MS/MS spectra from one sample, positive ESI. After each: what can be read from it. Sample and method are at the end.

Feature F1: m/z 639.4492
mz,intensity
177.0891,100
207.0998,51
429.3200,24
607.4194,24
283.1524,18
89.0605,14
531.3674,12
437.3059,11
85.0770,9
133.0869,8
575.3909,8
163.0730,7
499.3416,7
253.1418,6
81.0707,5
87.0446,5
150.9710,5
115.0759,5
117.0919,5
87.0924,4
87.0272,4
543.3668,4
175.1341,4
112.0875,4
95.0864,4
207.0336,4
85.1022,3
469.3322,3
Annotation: Small ions: 133.0869 C6H13O3+, 89.0605 C4H9O2+, 87.0446 C4H7O2+, 85.0770 C4H9N2+, 81.0707 C6H9+. It comes off at 8.5 min.

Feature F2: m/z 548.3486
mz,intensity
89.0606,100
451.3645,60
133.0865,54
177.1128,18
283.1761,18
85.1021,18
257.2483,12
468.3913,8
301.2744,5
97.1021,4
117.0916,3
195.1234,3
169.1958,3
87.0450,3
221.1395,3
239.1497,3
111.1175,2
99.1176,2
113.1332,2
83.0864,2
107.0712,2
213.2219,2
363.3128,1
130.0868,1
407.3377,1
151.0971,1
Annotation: Tentatively CCCCCCCCCCCCOCCOCCOCCOCCOCCOCCOS(=O)(=O)O or a related isomer (C24H50O10S, [M+NH4]+). It comes off at 8.5 min.
Structure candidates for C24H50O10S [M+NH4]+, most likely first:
CCCCCCCCCCCCOCCOCCOCCOCCOCCOCCOS(=O)(=O)O: 0.70
none of these: 0.30
Peak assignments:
85.1021 C6H13+
89.0606 C4H9O2+
133.0865 C6H13O3+
177.1128 C8H17O4+
257.2483 C16H33O2+
283.1761 C12H27O7+
301.2744 C18H37O3+
451.3645 C24H51O7+ loss of H3NO3S

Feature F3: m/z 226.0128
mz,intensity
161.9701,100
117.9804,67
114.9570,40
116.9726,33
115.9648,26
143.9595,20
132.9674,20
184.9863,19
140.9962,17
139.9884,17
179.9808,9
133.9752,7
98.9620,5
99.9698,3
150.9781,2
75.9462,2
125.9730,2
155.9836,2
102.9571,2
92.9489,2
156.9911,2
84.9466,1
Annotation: Reads as inorganic or metal-containing ion. It comes off at 8.5 min.

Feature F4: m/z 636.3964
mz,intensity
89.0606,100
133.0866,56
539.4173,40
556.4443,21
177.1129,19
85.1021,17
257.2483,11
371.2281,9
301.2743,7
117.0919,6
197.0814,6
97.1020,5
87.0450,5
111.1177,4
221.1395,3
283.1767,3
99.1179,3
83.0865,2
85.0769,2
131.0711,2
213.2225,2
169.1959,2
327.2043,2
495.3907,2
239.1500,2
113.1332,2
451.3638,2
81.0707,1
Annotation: Small ions: 133.0866 C6H13O3+, 117.0919 C6H13O2+, 89.0606 C4H9O2+, 85.1021 C6H13+. Often a marker: 133.0866 (polyethylene glycol unit), 89.0606 (polyethylene glycol unit); isomers are possible. It comes off at 8.6 min.

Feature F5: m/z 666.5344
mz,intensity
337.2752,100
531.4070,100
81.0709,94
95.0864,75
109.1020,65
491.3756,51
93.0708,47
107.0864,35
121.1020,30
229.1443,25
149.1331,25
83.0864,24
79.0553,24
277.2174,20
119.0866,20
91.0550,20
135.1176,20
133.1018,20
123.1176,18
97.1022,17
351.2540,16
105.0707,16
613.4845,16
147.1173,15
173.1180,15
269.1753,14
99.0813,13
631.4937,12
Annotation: Formula candidates: C39H72NO7+ 0.52. If C39H72NO7+: assigned ions: 613.4845 C39H65O5+, 491.3756 C30H51O5+, 351.2540 C21H35O4+, 337.2752 C21H37O3+, 277.2174 C18H29O2+, 269.1753 C15H25O4+, 229.1443 C12H21O4+, 173.1180 C9H17O3+, 149.1331 C11H17+, 147.1173 C11H15+, 135.1176 C10H15+, 133.1018 C10H13+, 123.1176 C9H15+, 121.1020 C9H13+, 119.0866 C9H11+, 109.1020 C8H13+, 107.0864 C8H11+, 105.0707 C8H9+, 99.0813 C6H11O+, 97.1022 C7H13+, 95.0864 C7H11+, 93.0708 C7H9+, 91.0550 C7H7+, 83.0864 C6H11+, 81.0709 C6H9+, 79.0553 C6H7+. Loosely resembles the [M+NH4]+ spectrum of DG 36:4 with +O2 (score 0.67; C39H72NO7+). It comes off at 8.6 min.

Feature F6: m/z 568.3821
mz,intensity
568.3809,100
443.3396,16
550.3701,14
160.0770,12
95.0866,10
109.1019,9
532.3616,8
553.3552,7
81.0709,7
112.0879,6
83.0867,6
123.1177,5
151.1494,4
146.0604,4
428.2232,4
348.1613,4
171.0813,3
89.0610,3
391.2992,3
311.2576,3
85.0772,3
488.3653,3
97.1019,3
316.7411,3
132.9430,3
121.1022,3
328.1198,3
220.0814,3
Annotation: Precursor loses 2 H2O to 532.3616. Small ions: 151.1494 C11H19+, 123.1177 C9H15+, 121.1022 C9H13+, 112.0879 C5H10N3+, 109.1019 C8H13+, 97.1019 C7H13+, 95.0866 C7H11+, 81.0709 C6H9+. It comes off at 8.6 min.

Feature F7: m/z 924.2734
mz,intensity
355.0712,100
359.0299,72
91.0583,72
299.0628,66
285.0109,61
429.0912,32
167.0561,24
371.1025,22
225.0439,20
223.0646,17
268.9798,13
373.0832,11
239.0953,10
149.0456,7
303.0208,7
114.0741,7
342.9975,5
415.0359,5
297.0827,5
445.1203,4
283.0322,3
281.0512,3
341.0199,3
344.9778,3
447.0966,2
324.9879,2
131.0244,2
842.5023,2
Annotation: Reads as siloxane background ion. It comes off at 8.6 min.

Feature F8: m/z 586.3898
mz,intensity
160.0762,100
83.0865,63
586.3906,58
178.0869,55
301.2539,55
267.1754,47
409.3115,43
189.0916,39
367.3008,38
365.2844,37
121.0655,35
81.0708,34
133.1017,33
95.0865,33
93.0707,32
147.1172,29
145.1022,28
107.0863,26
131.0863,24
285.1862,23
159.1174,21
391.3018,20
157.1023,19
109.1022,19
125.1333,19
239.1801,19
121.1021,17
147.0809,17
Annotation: Formula candidates: C31H57NO7P+ 0.78; C38H52NO4+ 0.20. The first would be C31H56NO7P as [M+H]+. If C31H57NO7P+: assigned ions: 391.3018 C28H39O+, 365.2844 C19H42O4P+, 301.2539 C21H33O+, 285.1862 C19H25O2+, 267.1754 C19H23O+, 239.1801 C18H23+, 189.0916 C12H13O2+, 178.0869 C10H12NO2+, 160.0762 C10H10NO+, 159.1174 C12H15+, 157.1023 C12H13+, 147.1172 C11H15+, 147.0809 C10H11O+, 145.1022 C11H13+, 133.1017 C10H13+, 131.0863 C10H11+, 125.1333 C9H17+, 121.1021 C9H13+, 121.0655 C8H9O+, 109.1022 C8H13+, 107.0863 C8H11+, 95.0865 C7H11+, 93.0707 C7H9+, 83.0865 C6H11+, 81.0708 C6H9+. It comes off at 8.6 min.

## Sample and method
Organism: Epicoccum nigrum
Mass spectrometer: Q Exactive
Preparation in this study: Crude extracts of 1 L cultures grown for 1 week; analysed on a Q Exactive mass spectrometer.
Time: 1 week
Material: crude extract of culture
Strain: cf0051
Setting: dark
Study: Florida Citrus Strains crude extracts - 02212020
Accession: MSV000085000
